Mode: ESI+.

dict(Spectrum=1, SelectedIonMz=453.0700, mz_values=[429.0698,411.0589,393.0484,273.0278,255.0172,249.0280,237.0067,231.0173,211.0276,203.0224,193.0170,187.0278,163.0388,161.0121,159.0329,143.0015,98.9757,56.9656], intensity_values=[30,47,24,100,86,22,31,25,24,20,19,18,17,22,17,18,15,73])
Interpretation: Probably not a sample metabolite as such: calcium adduct ion, CaC18H21O11+. Collision energy 27.5.

dict(Spectrum=2, SelectedIonMz=453.3210, mz_values=[291.2681,163.1481,149.1322,133.1012,121.1014,119.0855,109.1014,107.0859,105.0703,100.1125,95.0860,93.0703,85.0290,81.0705,69.0706,69.0342,67.0550,55.0550], intensity_values=[61,23,34,23,33,34,45,46,34,48,62,44,74,100,32,31,30,42], ion=["C20H35O+","C12H19+","C11H17+","C10H13+","C9H13+","C9H11+","C8H13+","C8H11+","C8H9+","","C7H11+","C7H9+","C4H5O2+","C6H9+","C5H9+","C4H5O+","C5H7+","C4H7+"])
Interpretation: Ion C26H45O6+, likely [M+H]+ of C26H44O6; structure open. Collision energy 27.5.

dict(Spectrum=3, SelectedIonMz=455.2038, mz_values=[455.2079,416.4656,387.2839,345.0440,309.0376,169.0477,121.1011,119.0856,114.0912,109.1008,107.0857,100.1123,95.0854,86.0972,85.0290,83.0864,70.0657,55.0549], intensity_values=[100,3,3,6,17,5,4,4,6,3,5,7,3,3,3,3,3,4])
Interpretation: Fragments with one fitting formula: 121.1011 C9H13+, 119.0856 C9H11+, 109.1008 C8H13+, 107.0857 C8H11+, 100.1123 C6H14N+, 95.0854 C7H11+, 86.0972 C5H12N+, 85.0290 C4H5O2+, 83.0864 C6H11+, 70.0657 C4H8N+, 55.0549 C4H7+. Often a marker: 86.0972 (leucine or isoleucine immonium), 70.0657 (proline immonium); isomers are possible. No confident formula. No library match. Collision energy 27.5.

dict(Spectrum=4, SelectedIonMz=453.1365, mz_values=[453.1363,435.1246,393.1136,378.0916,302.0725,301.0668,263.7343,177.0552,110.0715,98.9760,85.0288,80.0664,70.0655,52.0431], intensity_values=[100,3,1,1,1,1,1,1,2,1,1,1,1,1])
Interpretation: Formula candidates: C18H20ClF2N8O2+ (82% of fragment height); C26H18FN4O3+ (77% of fragment height). Top candidate: [M+H]+ of C18H19ClF2N8O2. Assuming C18H20ClF2N8O2+: fragment formulas: 435.1246 C18H18ClF2N8O+, 393.1136 C16H16ClF2N8+, 110.0715 C5H8N3+, 85.0288 C4H5O2+, 70.0655 C4H8N+. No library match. Collision energy 27.5.

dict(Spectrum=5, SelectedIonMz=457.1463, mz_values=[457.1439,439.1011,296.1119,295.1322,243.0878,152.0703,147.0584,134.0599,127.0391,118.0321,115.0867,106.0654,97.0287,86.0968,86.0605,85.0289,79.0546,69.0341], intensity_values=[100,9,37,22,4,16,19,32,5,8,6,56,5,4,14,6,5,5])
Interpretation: Fragments with one fitting formula: 127.0391 C6H7O3+, 115.0867 C5H11N2O+, 106.0654 C7H8N+, 97.0287 C5H5O2+, 86.0968 C5H12N+, 86.0605 C4H8NO+, 85.0289 C4H5O2+, 79.0546 C6H7+, 69.0341 C4H5O+. Formula candidates: C20H29N2O6S2+ (95% of fragment height). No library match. Collision energy 27.5.

dict(Spectrum=6, SelectedIonMz=457.2406, mz_values=[457.2404,296.1913,295.1878,229.0500,174.1211,165.0904,161.0610,135.1175,119.0855,109.1012,95.0859,81.0705,67.0551], intensity_values=[100,5,94,3,2,3,2,2,2,2,4,2,2], ion=["C21H38NaO9+ (precursor)","","C15H28NaO4+","","","","","","","","","",""])
Interpretation: Best ion formula, uncertain: C21H38NaO9+. Collision energy 27.5.

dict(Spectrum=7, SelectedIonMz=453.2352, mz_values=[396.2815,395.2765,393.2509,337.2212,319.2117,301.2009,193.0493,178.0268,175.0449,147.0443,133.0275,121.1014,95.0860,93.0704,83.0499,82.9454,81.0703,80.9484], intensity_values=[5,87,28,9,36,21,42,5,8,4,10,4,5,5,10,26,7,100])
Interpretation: Fragments with one fitting formula: 93.0704 C7H9+, 83.0499 C5H7O+, 81.0703 C6H9+. No confident formula. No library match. Collision energy 27.5.

dict(Spectrum=8, SelectedIonMz=457.2194, mz_values=[457.2196,392.4715,340.3828,337.1688,323.1502,304.0588,295.1874,230.0572,165.0912,135.0807,119.0857,107.0858,105.0706,95.0860,91.0544,81.0705,79.0550,69.0340], intensity_values=[100,1,1,3,2,2,4,2,4,2,2,2,2,2,1,3,2,2], ion=["C24H34NaO7+ (precursor)","","","","C17H23O6+","","C15H28NaO4+","C13H10O4+•","C10H13O2+","C9H11O+","C9H11+","C8H11+","C8H9+","C7H11+","C7H7+","C6H9+","C6H7+","C4H5O+"])
Interpretation: Best ion formula, uncertain: C24H34NaO7+. Collision energy 27.5.

dict(Spectrum=9, SelectedIonMz=455.2400, mz_values=[455.2397,411.2702,373.4160,326.2457,292.1968,291.1925,229.8344,187.0367], intensity_values=[100,1,1,1,1,14,1,1], ion=["C25H36NaO6+ (precursor)","","","","","C16H28NaO3+","","C9H8NaO3+"])
Interpretation: Ion C25H36NaO6+, likely [M+Na]+ of C25H36O6; structure open. Collision energy 27.5.

dict(Spectrum=10, SelectedIonMz=456.4409, mz_values=[456.4405,283.2628,218.2111,200.2006,109.1013,102.0916,95.0860,88.0762,85.1018,83.0862,81.0704,71.0862,70.0658,69.0706,67.0549,58.0658,57.0707,55.0551], intensity_values=[100,77,7,69,3,22,6,31,5,4,4,16,25,4,4,3,28,4], ion=["C28H58NO3+ (precursor)","C18H35O2+","C12H28NO2+","C12H26NO+","C8H13+","","C7H11+","","C6H13+","C6H11+","C6H9+","C5H11+","","C5H9+","C5H7+","","C4H9+","C4H7+"])
Interpretation: Best ion formula, uncertain: C28H58NO3+. Collision energy 27.5.

dict(Spectrum=11, SelectedIonMz=456.1709, mz_values=[385.0289,319.0184,301.0078,277.0906,270.9988,258.9976,243.0017,234.9971,228.9873,216.9868,163.0602,145.0494,127.0390,115.0392,98.9757,97.0288,85.0289,69.0342], intensity_values=[4,6,5,5,5,7,4,6,4,16,3,8,4,100,5,47,19,30], ion=["","","","","","","","","","","","C6H9O4+","C6H7O3+","C5H7O3+","","C5H5O2+","C4H5O2+","C4H5O+"])
Interpretation: Ion C17H30NO13+, likely [M+NH4]+ of C17H26O13; structure open. Collision energy 27.5.

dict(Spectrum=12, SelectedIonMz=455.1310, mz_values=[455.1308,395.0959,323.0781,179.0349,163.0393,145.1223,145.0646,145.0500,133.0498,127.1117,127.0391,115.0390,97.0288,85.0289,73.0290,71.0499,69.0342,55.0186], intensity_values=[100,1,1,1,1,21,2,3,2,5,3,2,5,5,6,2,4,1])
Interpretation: Fragments with one fitting formula: 133.0498 C5H9O4+, 127.0391 C6H7O3+, 115.0390 C5H7O3+, 97.0288 C5H5O2+, 85.0289 C4H5O2+, 73.0290 C3H5O2+, 71.0499 C4H7O+, 69.0342 C4H5O+, 55.0186 C3H3O+. Formula candidates: C22H24NaO9+ (93% of fragment height); C19H23N2O11+ (100% of fragment height). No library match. Collision energy 27.5.

dict(Spectrum=13, SelectedIonMz=454.3735, mz_values=[437.3476,283.1750,243.2317,177.1121,155.1791,133.0859,107.0705,99.1172,97.1014,89.0602,87.0445,85.1018,83.0861,73.0654,71.0862,69.8902,57.0707,55.0550], intensity_values=[12,12,8,13,4,44,3,4,3,100,4,21,2,6,26,2,37,2], ion=["C23H49O7+","C12H27O7+","C15H31O2+","C8H17O4+","","C6H13O3+","","","","C4H9O2+","C4H7O2+","C6H13+","","C4H9O+","C5H11+","","C4H9+",""])
Interpretation: Tentatively CCCCCCCCCCCOCCOCCOCCOCCOCCOCCO or a related isomer (C23H48O7, [M+NH4]+). Class: Organooxygen compounds. Collision energy 27.5.
Structure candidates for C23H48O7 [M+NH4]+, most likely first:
  CCCCCCCCCCCOCCOCCOCCOCCOCCOCCO (0.67)
  something else (0.33)

dict(Spectrum=14, SelectedIonMz=455.2265, mz_values=[455.2246,294.1751,293.1718,275.1617], intensity_values=[74,4,100,2], ion=["C21H36NaO9+ (precursor)","","C15H26NaO4+",""])
Interpretation: Best ion formula, uncertain: C21H36NaO9+. Collision energy 27.5.

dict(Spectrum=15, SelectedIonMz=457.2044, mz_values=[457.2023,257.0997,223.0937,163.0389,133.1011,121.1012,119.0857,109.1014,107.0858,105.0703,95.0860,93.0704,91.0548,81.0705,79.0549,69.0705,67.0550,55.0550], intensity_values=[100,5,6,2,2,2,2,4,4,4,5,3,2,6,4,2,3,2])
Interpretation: Fragments with one fitting formula: 133.1011 C10H13+, 121.1012 C9H13+, 119.0857 C9H11+, 109.1014 C8H13+, 107.0858 C8H11+, 105.0703 C8H9+, 95.0860 C7H11+, 93.0704 C7H9+, 91.0548 C7H7+, 81.0705 C6H9+, 79.0549 C6H7+, 69.0705 C5H9+, 67.0550 C5H7+, 55.0550 C4H7+. Often a marker: 91.0548 (benzyl or tropylium); isomers are possible. Formula candidates: C20H34NaO10+ (100% of fragment height). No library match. Collision energy 27.5.

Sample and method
Species named by the depositors: Clematis chinensis
Instrument: Q Exactive
Study: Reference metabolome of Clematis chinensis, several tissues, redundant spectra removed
